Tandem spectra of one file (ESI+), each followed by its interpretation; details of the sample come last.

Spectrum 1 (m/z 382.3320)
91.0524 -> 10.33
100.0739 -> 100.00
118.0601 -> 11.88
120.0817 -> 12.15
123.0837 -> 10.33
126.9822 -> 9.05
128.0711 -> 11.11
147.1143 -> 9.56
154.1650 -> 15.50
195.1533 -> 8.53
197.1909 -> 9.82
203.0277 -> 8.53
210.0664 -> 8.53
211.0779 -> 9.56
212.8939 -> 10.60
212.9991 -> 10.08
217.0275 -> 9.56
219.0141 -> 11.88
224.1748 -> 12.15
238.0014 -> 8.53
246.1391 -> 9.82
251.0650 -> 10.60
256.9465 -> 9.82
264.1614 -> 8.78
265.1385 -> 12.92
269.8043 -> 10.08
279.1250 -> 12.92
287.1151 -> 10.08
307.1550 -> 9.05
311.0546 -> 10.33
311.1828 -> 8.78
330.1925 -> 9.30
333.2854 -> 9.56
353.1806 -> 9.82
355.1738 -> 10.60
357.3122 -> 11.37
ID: Tentative composition C23H44NO3+. A better scan would help confirm this. Some main peaks are unassigned, so the spectrum may be mixed. Eluted at 6.7 min.

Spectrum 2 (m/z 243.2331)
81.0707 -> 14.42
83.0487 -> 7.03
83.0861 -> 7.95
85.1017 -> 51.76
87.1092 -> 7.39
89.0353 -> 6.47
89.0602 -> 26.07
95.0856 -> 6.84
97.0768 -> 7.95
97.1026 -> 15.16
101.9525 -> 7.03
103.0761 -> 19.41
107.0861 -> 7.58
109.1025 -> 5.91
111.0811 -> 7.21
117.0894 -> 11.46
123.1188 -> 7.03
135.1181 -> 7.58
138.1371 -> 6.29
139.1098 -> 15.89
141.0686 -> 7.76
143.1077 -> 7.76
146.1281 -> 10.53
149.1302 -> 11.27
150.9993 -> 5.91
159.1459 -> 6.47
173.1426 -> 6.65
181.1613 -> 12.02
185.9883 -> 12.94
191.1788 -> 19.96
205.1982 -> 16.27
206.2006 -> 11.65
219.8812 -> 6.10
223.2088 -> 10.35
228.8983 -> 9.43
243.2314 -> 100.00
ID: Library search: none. Formula: undetermined. By mass alone: 143.1077 C8H15O2+, 103.0761 C5H11O2+, 89.0602 C4H9O2+, 85.1017 C6H13+, 83.0861 C6H11+. Eluted at 6.7 min.

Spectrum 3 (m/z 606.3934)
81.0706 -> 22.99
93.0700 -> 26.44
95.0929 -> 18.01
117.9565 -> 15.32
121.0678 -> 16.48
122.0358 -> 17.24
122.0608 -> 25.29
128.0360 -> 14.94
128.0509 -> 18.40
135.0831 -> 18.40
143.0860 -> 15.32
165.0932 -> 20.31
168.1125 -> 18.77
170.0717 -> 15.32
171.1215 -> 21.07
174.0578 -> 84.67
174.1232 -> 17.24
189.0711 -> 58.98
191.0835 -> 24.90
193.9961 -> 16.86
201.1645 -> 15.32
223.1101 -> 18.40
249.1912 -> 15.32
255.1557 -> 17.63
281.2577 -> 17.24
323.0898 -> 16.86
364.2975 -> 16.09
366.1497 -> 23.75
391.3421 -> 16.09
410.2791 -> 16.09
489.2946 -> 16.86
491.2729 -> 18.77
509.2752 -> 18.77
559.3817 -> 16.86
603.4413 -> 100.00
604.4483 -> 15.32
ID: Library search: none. Formula: undetermined. By mass alone: 170.0717 C10H8N3+, 143.0860 C11H11+, 122.0608 C7H8NO+, 93.0700 C7H9+, 81.0706 C6H9+. Eluted at 6.8 min.

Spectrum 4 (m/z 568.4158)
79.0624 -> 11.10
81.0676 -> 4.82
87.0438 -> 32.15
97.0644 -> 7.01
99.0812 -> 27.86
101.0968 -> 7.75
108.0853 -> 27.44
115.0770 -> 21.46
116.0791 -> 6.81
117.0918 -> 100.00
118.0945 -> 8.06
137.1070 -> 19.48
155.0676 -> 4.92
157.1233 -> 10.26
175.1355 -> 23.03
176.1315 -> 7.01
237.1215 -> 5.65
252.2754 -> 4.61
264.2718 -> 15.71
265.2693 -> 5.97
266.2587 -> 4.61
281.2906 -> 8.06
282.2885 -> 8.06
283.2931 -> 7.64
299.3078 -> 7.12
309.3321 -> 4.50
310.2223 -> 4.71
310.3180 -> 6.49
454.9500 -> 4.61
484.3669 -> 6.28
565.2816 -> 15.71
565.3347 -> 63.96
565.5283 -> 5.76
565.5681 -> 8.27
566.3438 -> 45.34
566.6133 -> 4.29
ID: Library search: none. Formula: undetermined. By mass alone: 157.1233 C9H17O2+, 117.0918 C6H13O2+, 101.0968 C6H13O+, 99.0812 C6H11O+, 87.0438 C4H7O2+. Eluted at 9.2 min.

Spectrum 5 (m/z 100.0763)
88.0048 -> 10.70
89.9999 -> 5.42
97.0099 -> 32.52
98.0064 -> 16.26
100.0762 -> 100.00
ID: Tentative composition C5H10NO+. This ion alone may not settle the call. Eluted at 9.3 min.

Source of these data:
Organism: Homo sapiens
Mass spectrometer: maXis
Extract: ethanol extraction
Recent antibiotic use: <1 week
Material: stool
Clinical group: rotavirus vaccine responder
Data set: CMI - UVA Fecal Metabolomics 10.11.2018
